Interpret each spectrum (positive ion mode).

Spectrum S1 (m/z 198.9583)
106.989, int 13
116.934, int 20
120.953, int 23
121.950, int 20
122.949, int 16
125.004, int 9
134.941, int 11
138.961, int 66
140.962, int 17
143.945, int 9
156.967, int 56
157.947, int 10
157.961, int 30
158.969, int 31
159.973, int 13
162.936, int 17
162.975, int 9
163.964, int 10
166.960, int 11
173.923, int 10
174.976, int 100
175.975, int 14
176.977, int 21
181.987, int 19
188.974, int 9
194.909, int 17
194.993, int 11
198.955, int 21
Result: Likely inorganic or metal-containing ion. Observed at 3.4 min.

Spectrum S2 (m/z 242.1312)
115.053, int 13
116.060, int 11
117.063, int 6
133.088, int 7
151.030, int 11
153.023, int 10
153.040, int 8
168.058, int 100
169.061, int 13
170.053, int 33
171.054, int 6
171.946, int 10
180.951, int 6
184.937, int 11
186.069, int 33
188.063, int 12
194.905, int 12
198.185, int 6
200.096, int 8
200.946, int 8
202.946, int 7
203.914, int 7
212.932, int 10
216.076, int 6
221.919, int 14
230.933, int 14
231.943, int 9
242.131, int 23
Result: Likely threo-Dihydrobupropion, CC(NC(C)(C)C)C(O)c1cccc(Cl)c1 (C13H20ClNO, [M+H]+). Observed at 3.8 min.

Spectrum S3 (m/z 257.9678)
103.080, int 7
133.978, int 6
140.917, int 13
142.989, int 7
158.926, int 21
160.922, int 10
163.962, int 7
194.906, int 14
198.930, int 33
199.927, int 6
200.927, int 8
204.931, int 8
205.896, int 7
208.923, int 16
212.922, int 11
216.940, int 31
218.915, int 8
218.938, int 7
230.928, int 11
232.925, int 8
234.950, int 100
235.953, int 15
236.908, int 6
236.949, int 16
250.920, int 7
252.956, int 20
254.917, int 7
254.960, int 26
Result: Likely inorganic or metal-containing ion. Observed at 4.6 min.

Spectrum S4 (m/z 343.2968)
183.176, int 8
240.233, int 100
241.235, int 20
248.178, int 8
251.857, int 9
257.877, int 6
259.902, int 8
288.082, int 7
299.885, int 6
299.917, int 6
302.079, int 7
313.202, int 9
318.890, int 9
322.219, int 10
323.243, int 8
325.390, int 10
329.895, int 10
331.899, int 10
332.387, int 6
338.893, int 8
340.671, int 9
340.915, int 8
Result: Best ion formula, uncertain: C19H39N2O3+. Class: Carboxylic acids and derivatives. Observed at 4.8 min.
Assigned peaks: 240.233 = C15H30NO+; 183.176 = C12H23O+

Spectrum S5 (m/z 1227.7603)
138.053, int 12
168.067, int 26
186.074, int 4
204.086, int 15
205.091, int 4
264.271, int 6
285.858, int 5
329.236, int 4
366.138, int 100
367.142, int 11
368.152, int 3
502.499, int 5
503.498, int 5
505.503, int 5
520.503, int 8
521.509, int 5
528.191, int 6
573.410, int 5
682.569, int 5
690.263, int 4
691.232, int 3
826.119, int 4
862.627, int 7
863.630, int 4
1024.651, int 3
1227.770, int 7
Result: [M+H]+ of C60H110N2O23; a weak lead is CCCCCCCCCCCCCC=CC(O)C(COC1OC(CO)C(OC2OC(CO)C(OC3OC(CO)C(O)C(O)C3NC(C)=O)C(OC3OC(CO)C(O)C(O)C3O)C2O)C(O)C1O)NC(=O)CCCCCCCCCCCCCCC or something close to it. Observed at 10.7 min.
Assigned peaks: 1227.770 = C60H111N2O23+ precursor; 862.627 = C46H88NO13+; 505.503 = C34H65O2+; 503.498 = C33H63N2O+; 502.499 = C34H64NO+; 264.271 = C18H34N+; 204.086 = C8H14NO5+; 168.067 = C8H10NO3+; 138.053 = C7H8NO2+

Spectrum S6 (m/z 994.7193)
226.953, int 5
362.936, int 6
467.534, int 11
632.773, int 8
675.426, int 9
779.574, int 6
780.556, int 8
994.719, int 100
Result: Composition C54H101NNaO13+; not identified further. Class: Sphingolipids. This ion alone may not settle the call. Observed at 12.0 min.

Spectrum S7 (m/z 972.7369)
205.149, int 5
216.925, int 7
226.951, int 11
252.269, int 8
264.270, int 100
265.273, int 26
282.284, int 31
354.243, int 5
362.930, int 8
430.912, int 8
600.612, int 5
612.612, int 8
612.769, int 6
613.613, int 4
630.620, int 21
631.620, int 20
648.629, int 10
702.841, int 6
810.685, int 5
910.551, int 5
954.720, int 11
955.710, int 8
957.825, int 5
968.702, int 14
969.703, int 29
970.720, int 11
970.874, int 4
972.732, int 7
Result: Probably Hex2Cer 42:2;O2, C54H101NO13, as [M+H]+. Observed at 12.3 min.

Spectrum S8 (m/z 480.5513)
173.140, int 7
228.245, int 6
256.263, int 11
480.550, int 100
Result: Best ion formula, uncertain: C33H70N+. A better scan would help confirm this. Observed at 12.6 min.

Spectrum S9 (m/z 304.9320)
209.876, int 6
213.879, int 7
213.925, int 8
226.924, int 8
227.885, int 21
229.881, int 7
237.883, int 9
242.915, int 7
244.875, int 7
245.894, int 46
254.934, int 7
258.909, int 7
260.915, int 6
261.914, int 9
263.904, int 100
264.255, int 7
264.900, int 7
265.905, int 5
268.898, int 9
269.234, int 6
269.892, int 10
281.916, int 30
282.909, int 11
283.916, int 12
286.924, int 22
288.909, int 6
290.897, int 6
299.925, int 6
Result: Likely inorganic or metal-containing ion. A better scan would help confirm this. Observed at 13.5 min.

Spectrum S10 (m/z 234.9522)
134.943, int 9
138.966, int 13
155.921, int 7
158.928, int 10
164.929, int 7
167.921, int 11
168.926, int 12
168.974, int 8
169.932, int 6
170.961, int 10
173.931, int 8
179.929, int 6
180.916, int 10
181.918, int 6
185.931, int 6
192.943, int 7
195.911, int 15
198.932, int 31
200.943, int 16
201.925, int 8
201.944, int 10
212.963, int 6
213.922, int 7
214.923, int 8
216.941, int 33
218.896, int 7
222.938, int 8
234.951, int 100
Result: Mass differences fit H2O to 216.941, 2 H2O to 198.932, C2H2O to 192.943. Candidate ion formulas, none certain: C6H5BrFN2O2+ (49% of fragment height). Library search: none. Observed at 13.5 min.

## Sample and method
Instrument: maXis
Clinical group: chronic periodontitis
Method: C18 reversed-phase UPLC, maXis Q-TOF, positive ESI
Time: baseline (visit 1)
Study: Periodontitis
